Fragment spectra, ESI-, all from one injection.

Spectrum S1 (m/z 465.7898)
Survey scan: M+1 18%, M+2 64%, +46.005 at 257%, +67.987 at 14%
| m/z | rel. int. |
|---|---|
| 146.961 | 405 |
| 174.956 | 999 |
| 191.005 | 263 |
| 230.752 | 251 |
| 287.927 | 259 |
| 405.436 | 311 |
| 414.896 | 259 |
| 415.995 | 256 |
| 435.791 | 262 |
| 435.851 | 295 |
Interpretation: Likely inorganic or metal-containing ion. Retention time: 19.1 min. Energy setting: 30.

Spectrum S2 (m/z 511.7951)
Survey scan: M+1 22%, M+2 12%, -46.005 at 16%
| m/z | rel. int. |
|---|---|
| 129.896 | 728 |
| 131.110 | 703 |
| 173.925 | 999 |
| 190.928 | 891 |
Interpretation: Likely inorganic or metal-containing ion. Retention time: 16.7 min. Energy setting: 30.

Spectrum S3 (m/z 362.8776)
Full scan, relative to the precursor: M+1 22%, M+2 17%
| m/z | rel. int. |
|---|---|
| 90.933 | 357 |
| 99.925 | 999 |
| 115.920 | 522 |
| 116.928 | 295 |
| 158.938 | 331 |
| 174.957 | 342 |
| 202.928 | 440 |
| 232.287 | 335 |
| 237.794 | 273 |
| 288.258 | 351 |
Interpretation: Likely inorganic or metal-containing ion. Retention time: 18.5 min. Energy setting: 30.

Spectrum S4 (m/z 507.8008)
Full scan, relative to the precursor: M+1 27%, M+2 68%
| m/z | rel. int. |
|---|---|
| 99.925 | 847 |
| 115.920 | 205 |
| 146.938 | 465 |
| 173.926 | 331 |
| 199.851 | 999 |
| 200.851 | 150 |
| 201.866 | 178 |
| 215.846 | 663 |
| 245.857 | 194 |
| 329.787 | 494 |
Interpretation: Likely inorganic or metal-containing ion. Retention time: 18.5 min. Energy setting: 30.

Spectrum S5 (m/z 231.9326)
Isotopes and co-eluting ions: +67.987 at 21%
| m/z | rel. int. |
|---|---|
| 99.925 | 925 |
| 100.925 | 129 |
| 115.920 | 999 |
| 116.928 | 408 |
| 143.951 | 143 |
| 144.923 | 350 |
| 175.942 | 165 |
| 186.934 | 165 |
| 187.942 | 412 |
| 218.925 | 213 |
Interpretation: Likely inorganic or metal-containing ion. Retention time: 18.9 min. Energy setting: 30.

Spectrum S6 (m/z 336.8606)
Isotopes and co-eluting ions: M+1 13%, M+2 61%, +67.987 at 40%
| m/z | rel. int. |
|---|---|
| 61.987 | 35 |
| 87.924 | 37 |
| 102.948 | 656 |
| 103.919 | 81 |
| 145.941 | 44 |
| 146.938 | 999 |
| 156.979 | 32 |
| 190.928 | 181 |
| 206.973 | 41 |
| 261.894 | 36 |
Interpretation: Likely inorganic or metal-containing ion. Retention time: 19.0 min. Energy setting: 30.

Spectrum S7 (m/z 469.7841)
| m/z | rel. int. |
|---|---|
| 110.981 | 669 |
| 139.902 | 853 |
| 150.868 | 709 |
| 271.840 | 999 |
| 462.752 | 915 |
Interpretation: Likely inorganic or metal-containing ion. The spectrum may be mixed. Retention time: 19.0 min. Energy setting: 30.

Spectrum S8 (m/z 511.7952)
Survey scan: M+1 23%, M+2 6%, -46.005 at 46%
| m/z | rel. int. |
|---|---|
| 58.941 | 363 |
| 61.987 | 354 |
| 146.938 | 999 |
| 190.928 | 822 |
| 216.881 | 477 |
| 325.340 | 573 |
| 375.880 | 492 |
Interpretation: Likely inorganic or metal-containing ion. Retention time: 18.5 min. Energy setting: 30.

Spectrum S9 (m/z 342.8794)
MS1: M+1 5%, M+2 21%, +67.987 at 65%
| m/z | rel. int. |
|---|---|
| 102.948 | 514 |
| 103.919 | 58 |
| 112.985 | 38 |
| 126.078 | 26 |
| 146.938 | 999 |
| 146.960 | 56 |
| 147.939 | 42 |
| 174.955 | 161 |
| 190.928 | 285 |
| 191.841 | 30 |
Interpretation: Likely inorganic or metal-containing ion. Retention time: 19.1 min. Energy setting: 30.

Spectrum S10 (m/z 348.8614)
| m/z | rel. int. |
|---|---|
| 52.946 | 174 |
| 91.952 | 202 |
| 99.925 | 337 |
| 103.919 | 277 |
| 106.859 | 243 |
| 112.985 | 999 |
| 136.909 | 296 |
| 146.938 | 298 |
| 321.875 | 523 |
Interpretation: Likely inorganic or metal-containing ion. The spectrum may be mixed. Retention time: 19.1 min. Energy setting: 30.

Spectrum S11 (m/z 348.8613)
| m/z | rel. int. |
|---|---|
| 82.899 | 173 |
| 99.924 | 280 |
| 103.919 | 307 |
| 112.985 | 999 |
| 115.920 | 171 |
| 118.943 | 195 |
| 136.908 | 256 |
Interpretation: Likely inorganic or metal-containing ion. The spectrum may be mixed. Retention time: 18.5 min. Energy setting: 30.

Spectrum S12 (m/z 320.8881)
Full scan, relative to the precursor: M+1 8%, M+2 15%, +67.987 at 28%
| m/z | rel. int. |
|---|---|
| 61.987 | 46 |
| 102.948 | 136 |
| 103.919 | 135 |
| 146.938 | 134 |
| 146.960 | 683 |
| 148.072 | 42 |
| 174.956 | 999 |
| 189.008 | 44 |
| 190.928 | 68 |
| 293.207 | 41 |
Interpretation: Likely inorganic or metal-containing ion. Retention time: 17.0 min. Energy setting: 30.

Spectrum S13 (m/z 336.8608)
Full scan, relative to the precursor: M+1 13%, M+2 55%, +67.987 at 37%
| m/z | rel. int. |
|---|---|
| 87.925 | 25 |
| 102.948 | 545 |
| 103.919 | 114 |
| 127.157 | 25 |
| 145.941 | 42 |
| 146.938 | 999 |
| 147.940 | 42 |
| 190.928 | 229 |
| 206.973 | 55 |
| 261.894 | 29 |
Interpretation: Likely inorganic or metal-containing ion. Retention time: 18.5 min. Energy setting: 30.

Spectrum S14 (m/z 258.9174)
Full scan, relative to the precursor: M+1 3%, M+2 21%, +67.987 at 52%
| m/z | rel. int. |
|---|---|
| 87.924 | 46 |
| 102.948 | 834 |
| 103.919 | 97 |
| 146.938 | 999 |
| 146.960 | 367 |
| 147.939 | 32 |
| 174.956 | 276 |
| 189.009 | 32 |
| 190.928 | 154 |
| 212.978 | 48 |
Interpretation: Likely inorganic or metal-containing ion. Retention time: 19.5 min. Energy setting: 30.

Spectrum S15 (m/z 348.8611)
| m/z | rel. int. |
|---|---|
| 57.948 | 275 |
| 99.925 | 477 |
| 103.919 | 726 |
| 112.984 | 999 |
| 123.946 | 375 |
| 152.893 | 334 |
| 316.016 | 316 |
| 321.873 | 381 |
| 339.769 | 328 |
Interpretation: Likely inorganic or metal-containing ion. Retention time: 16.7 min. Energy setting: 30.

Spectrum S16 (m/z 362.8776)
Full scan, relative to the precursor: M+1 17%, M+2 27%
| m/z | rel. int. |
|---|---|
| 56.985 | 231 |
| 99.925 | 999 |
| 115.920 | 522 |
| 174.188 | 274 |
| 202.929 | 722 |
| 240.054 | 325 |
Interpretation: Likely inorganic or metal-containing ion. Retention time: 19.1 min. Energy setting: 30.

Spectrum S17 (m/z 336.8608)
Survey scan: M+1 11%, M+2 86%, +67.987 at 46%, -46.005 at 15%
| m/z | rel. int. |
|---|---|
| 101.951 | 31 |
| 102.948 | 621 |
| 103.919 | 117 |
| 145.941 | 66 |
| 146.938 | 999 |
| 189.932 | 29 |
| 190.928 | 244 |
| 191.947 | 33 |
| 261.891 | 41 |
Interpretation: Likely inorganic or metal-containing ion. Retention time: 19.5 min. Energy setting: 30.

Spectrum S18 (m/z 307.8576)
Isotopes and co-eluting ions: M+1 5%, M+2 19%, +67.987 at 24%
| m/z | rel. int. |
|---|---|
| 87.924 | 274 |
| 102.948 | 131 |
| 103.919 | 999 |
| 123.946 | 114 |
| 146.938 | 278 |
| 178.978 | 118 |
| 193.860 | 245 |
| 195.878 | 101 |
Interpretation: Likely inorganic or metal-containing ion. Retention time: 18.2 min. Energy setting: 30.

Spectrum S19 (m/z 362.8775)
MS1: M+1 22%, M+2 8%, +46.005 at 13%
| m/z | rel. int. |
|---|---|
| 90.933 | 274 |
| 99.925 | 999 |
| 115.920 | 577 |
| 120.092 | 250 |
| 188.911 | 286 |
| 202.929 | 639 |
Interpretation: Likely inorganic or metal-containing ion. Retention time: 17.2 min. Energy setting: 30.

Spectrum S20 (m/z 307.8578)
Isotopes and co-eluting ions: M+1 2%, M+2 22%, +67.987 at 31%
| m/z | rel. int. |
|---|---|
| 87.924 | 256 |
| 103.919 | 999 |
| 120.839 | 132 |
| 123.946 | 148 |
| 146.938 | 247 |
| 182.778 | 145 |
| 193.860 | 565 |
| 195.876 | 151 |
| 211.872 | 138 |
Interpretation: Likely inorganic or metal-containing ion. Retention time: 19.3 min. Energy setting: 30.

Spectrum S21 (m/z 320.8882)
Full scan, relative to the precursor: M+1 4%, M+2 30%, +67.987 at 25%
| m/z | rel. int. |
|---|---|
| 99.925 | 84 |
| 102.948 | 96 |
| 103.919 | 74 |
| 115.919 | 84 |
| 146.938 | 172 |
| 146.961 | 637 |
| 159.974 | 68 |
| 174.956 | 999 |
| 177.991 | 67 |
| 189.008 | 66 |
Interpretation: Likely inorganic or metal-containing ion. Retention time: 19.7 min. Energy setting: 30.

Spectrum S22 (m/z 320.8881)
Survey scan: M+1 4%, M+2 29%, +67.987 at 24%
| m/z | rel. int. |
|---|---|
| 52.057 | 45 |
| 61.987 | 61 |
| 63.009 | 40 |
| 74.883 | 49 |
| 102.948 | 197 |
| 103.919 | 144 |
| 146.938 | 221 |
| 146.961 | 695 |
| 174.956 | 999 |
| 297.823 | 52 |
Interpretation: Likely inorganic or metal-containing ion. Retention time: 18.1 min. Energy setting: 30.

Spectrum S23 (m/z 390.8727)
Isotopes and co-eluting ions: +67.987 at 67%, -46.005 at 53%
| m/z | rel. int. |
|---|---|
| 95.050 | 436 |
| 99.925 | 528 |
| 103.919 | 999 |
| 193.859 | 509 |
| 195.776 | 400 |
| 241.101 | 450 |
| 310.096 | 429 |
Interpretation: Likely inorganic or metal-containing ion. Retention time: 18.5 min. Energy setting: 30.

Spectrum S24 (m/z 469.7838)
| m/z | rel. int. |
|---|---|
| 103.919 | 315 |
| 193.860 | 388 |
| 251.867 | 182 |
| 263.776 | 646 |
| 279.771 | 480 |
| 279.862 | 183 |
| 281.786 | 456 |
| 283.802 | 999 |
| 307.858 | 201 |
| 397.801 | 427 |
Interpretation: Likely inorganic or metal-containing ion. The spectrum may be mixed. Retention time: 18.2 min. Energy setting: 30.

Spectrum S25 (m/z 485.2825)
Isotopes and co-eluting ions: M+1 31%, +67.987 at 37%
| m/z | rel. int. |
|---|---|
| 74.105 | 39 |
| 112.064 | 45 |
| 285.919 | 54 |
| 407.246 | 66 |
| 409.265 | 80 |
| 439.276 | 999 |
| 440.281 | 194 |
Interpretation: Formula candidates: C31H37N2O3- (67% of fragment height). Retention time: 20.4 min. Energy setting: 30.

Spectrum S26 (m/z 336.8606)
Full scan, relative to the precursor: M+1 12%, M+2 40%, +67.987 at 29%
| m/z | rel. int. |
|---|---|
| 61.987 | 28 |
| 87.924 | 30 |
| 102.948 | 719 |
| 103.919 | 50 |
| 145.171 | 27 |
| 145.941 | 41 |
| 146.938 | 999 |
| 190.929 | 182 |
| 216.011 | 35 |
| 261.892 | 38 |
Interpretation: Likely inorganic or metal-containing ion. Retention time: 17.0 min. Energy setting: 30.

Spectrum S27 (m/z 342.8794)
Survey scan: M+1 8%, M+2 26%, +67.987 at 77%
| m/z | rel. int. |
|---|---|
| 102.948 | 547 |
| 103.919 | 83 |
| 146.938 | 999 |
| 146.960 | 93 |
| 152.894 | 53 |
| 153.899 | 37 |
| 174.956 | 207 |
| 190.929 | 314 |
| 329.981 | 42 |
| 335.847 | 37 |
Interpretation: Likely inorganic or metal-containing ion. Retention time: 17.0 min. Energy setting: 30.

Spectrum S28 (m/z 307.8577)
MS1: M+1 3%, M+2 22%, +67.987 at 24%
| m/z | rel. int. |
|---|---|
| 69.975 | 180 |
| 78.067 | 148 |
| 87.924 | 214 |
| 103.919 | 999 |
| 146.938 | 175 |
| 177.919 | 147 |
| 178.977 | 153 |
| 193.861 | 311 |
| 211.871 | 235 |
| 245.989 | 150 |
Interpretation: Likely inorganic or metal-containing ion. Retention time: 20.1 min. Energy setting: 30.

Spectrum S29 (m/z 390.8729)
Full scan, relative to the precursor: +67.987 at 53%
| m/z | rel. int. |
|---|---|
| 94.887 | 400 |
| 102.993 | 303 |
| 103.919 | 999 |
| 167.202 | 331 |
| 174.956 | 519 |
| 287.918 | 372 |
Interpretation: Likely inorganic or metal-containing ion. Retention time: 19.1 min. Energy setting: 30.

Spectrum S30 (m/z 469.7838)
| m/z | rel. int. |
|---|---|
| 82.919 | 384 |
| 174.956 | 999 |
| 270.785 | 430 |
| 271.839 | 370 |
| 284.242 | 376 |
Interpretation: Likely inorganic or metal-containing ion. The spectrum may be mixed. Retention time: 17.4 min. Energy setting: 30.

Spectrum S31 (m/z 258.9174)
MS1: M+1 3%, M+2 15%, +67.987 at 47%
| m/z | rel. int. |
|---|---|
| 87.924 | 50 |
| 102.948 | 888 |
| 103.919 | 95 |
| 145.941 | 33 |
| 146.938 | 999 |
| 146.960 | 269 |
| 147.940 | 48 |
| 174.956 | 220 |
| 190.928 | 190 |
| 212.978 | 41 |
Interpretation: Likely inorganic or metal-containing ion. Retention time: 18.4 min. Energy setting: 30.

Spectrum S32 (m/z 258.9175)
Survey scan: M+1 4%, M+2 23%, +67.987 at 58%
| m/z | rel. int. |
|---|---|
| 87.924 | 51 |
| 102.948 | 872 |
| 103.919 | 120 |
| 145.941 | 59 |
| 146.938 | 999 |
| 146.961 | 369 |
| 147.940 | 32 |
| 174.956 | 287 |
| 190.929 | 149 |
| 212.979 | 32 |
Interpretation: Likely inorganic or metal-containing ion. Retention time: 20.0 min. Energy setting: 30.

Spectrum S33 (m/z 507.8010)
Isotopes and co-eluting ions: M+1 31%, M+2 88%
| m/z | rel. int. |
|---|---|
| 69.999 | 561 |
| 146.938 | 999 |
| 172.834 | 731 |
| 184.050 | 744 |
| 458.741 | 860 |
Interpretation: Likely inorganic or metal-containing ion. Retention time: 19.1 min. Energy setting: 30.

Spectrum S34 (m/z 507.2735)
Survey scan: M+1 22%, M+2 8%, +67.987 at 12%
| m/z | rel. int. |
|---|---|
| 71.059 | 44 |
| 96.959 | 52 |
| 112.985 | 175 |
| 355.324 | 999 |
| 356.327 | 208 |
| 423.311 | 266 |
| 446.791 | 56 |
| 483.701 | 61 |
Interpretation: Formula candidates: C24H44O9P- (30% of fragment height). Retention time: 20.4 min. Energy setting: 30.

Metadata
Study organism: Reticulitermes speratus
Instrument: Q Exactive
Sample metadata: tissue: King food; isolate: KF_MT548; organism: Reticulitermes speratus
